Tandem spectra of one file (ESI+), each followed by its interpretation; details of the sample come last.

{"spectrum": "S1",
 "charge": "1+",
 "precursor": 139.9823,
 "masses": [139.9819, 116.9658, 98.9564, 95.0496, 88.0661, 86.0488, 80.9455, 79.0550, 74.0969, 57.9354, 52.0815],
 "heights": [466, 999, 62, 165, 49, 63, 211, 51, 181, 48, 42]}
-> Reads as inorganic or metal-containing ion. This scan alone may not settle the call. Estimated probability 0.78. It comes off at 204 s.

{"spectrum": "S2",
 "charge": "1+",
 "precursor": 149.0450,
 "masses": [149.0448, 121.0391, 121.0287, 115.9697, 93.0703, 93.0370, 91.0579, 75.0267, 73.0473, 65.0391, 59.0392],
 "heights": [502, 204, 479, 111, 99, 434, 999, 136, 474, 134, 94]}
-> Ion formula probably C5H9O5+. This scan alone may not settle the call. Much of the strong signal is not assigned to this ion. It comes off at 205 s.

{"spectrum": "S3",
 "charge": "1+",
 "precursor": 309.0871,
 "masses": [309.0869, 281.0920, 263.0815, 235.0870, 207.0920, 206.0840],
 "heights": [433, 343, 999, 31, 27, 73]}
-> [M+H]+ of C17H12N2O4, probably Flazin, O=C(O)c1cc2c([nH]c3ccccc32)c(-c2ccc(CO)o2)n1. Estimated probability 0.76. It comes off at 206 s.
Peak formulas, by exact mass: 263.0815 = C16H11N2O2+ (CH2O2 lost); 281.0920 = C16H13N2O3+ (CO lost); 309.0869 = C17H13N2O4+ precursor
Chance of each structure for C17H12N2O4 [M+H]+: Flazin, O=C(O)c1cc2c([nH]c3ccccc32)c(-c2ccc(CO)o2)n1 (0.76); something else (0.24)

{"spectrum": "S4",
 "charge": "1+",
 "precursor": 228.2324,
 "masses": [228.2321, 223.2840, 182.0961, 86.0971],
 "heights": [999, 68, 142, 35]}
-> Ion formula probably C14H30NO+. It comes off at 208 s.

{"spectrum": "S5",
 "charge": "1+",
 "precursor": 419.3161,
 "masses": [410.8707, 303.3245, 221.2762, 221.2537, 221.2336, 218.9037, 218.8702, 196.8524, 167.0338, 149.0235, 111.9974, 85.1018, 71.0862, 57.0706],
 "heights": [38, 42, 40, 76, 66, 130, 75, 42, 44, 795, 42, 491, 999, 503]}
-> C26H43O4+; most likely C26H42O4 as [M+H]+. No structure assigned. Class: Benzene and substituted derivatives. Estimated probability 0.96. It comes off at 209 s.
Peak formulas, by exact mass: 57.0706 = C4H9+; 71.0862 = C5H11+; 85.1018 = C6H13+; 149.0235 = C8H5O3+; 167.0338 = C8H7O4+
Chance of each structure for C26H42O4 [M+H]+: Diisononyl phthalate, CC(C)CCCCCCOC(=O)c1ccccc1C(=O)OCCCCCCC(C)C (0.30); Bis(3,5,5-trimethylhexyl) phthalate, CC(CCOC(=O)c1ccccc1C(=O)OCCC(C)CC(C)(C)C)CC(C)(C)C (0.05); bis(2,4-dimethylheptyl) benzene-1,2-dicarboxylate, CCCC(C)CC(C)COC(=O)c1ccccc1C(=O)OCC(C)CC(C)CCC (0.03); something else (0.62)

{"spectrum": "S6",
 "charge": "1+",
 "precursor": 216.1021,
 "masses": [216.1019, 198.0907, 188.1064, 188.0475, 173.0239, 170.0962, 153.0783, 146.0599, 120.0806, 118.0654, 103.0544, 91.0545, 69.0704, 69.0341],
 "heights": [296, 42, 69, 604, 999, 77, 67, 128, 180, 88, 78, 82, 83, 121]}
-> Ion formula probably C13H14NO2+. Much of the strong signal is not assigned to this ion. It comes off at 211 s.

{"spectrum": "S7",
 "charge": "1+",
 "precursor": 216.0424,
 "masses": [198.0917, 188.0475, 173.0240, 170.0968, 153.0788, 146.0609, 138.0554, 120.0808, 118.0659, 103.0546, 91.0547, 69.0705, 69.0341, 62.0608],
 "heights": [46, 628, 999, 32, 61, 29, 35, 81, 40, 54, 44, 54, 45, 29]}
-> Tentatively N-(4-chloro-2,5-dimethoxyphenyl)formamide, COc1cc(NC=O)c(OC)cc1Cl or a related isomer (C9H10ClNO3, [M+H]+). Class: Benzene and substituted derivatives. Estimated probability 0.50. It comes off at 212 s.
Peak formulas, by exact mass: 69.0341 = C4H5O+ (C5H6ClNO2 lost); 69.0705 = C5H9+ (C4H2ClNO3 lost); 91.0547 = C7H7+ (C2H4ClNO3 lost); 103.0546 = C8H7+ (CH4ClNO3 lost); 118.0659 = C8H8N+ (CH3ClO3 lost); 120.0808 = C8H10N+ (CHClO3 lost); 173.0240 = C7H8ClNO2+•; 188.0475 = C8H11ClNO2+ (CO lost)
Chance of each structure for C9H10ClNO3 [M+H]+: N-(4-chloro-2,5-dimethoxyphenyl)formamide, COc1cc(NC=O)c(OC)cc1Cl (0.34); something else (0.66)

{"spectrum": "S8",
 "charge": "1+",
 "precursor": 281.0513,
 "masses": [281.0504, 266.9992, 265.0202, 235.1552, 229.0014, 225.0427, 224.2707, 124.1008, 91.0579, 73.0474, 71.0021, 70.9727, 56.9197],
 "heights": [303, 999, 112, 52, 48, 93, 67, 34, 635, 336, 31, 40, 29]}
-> Reads as siloxane background ion. Estimated probability 0.95. It comes off at 212 s.

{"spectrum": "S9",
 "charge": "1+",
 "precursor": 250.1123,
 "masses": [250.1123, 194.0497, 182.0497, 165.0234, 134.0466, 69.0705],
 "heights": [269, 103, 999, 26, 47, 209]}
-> [M+H]+ of C11H15N5S; best candidate, uncertain: N-(3-methylbut-2-enyl)-2-methylsulfanyl-7H-purin-6-amine, CSc1nc(NCC=C(C)C)c2[nH]cnc2n1. Estimated probability 0.62. It comes off at 222 s.
Peak formulas, by exact mass: 69.0705 = C5H9+ (C6H7N5S lost); 134.0466 = C5H4N5+ (C6H12S lost); 182.0497 = C6H8N5S+ (C5H8 lost); 194.0497 = C7H8N5S+ (C4H8 lost); 250.1123 = C11H16N5S+ precursor
Chance of each structure for C11H15N5S [M+H]+: N-(3-methylbut-2-enyl)-2-methylsulfanyl-7H-purin-6-amine, CSc1nc(NCC=C(C)C)c2[nH]cnc2n1 (0.62); something else (0.38)

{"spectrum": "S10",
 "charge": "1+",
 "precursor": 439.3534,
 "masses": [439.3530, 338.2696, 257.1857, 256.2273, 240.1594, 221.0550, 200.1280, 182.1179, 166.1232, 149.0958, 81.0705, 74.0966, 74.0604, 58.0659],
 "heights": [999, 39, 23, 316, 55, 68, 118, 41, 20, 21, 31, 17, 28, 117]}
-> [M+H]+ of C25H46N2O4; best candidate, uncertain: CC1(C)CC2(CC(C)(C)N1)OC1(CCCCCCCCCCC1)N(CC(O)CO)C2=O. Class: Azaspirodecane derivatives. Estimated probability 0.62. It comes off at 226 s.
Peak formulas, by exact mass: 58.0659 = C3H8N+; 74.0604 = C3H8NO+; 74.0966 = C4H12N+; 81.0705 = C6H9+; 149.0958 = C10H13O+; 166.1232 = C10H16NO+; 182.1179 = C10H16NO2+; 200.1280 = C10H18NO3+; 240.1594 = C13H22NO3+ (C12H25NO lost); 256.2273 = C15H30NO2+ (C10H17NO2 lost); 257.1857 = C13H25N2O3+ (C12H22O lost); 338.2696 = C20H36NO3+ (C5H11NO lost); 439.3530 = C25H47N2O4+ precursor
Chance of each structure for C25H46N2O4 [M+H]+: CC1(C)CC2(CC(C)(C)N1)OC1(CCCCCCCCCCC1)N(CC(O)CO)C2=O (0.62); something else (0.38)

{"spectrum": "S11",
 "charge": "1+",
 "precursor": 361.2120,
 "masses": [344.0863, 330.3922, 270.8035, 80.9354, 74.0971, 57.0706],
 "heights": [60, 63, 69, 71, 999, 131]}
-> Ion formula probably C20H29N2O4+. Estimated probability 0.71. It comes off at 228 s.
Peak formulas, by exact mass: 57.0706 = C4H9+; 74.0971 = C4H12N+

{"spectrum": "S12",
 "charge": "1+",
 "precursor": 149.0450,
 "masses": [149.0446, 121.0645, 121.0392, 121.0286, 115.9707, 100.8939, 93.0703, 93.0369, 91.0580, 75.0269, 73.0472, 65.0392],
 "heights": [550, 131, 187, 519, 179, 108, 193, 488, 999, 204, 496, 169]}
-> Ion formula probably C5H9O5+. This scan alone may not settle the call. Much of the strong signal is not assigned to this ion. It comes off at 231 s.

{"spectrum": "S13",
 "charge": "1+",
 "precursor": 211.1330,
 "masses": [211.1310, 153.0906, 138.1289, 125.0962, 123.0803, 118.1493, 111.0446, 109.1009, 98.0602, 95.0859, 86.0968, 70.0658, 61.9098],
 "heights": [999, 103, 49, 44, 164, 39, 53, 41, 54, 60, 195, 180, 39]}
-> By mass alone: 125.0962 C8H13O+, 111.0446 C6H7O2+, 109.1009 C8H13+, 95.0859 C7H11+, 86.0968 C5H12N+. It comes off at 231 s.

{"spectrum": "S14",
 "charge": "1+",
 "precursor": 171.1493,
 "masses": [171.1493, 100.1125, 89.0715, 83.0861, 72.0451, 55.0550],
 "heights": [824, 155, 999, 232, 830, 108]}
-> C9H19N2O+; most likely C9H18N2O as [M+H]+. No structure assigned. Estimated probability 0.90. It comes off at 232 s.
Peak formulas, by exact mass: 55.0550 = C4H7+ (C5H12N2O lost); 72.0451 = C3H6NO+ (C6H13N lost); 83.0861 = C6H11+ (C3H8N2O lost); 89.0715 = C3H9N2O+ (C6H10 lost); 100.1125 = C6H14N+ (C3H5NO lost); 171.1493 = C9H19N2O+ precursor
Chance of each structure for C9H18N2O [M+H]+: 3-Cyclohexyl-1,1-dimethylurea, CN(C)C(=O)NC1CCCCC1 (0.28); something else (0.72)

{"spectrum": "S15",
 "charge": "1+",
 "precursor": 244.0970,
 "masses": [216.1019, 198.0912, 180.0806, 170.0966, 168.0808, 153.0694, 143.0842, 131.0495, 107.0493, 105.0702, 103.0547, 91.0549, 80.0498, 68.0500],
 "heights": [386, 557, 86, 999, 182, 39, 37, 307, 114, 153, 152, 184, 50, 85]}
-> [M+H]+ of C14H13NO3, probably 2-(2-formylpyrrol-1-yl)-3-phenylpropanoic acid, O=Cc1cccn1C(Cc1ccccc1)C(=O)O. Estimated probability 0.71. It comes off at 236 s.
Peak formulas, by exact mass: 68.0500 = C4H6N+ (C10H8O3 lost); 80.0498 = C5H6N+ (C9H8O3 lost); 91.0549 = C7H7+ benzyl/tropylium; 103.0547 = C8H7+ (C6H7NO3 lost); 105.0702 = C8H9+ (C6H5NO3 lost); 107.0493 = C7H7O+ (C7H7NO2 lost); 131.0495 = C9H7O+ (C5H7NO2 lost); 168.0808 = C12H10N+ (C2H4O3 lost); 170.0966 = C12H12N+ (C2H2O3 lost); 180.0806 = C13H10N+ (CH2O2 + H2O lost); 198.0912 = C13H12NO+ (CH2O2 lost); 216.1019 = C13H14NO2+ (CO lost)
Chance of each structure for C14H13NO3 [M+H]+: 2-(2-formylpyrrol-1-yl)-3-phenylpropanoic acid, O=Cc1cccn1C(Cc1ccccc1)C(=O)O (0.71); O=C(O)C1=CCC2C(Cc3ccccc3)C(=O)N12 (0.04); something else (0.25)

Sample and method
Organisms in the study include: Botrytis cinerea, Bacillus subtilis
MS platform: Q Exactive HF
Method: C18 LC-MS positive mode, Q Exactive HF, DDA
Study: Botrytis-Bacillus - Interaction
Keywords: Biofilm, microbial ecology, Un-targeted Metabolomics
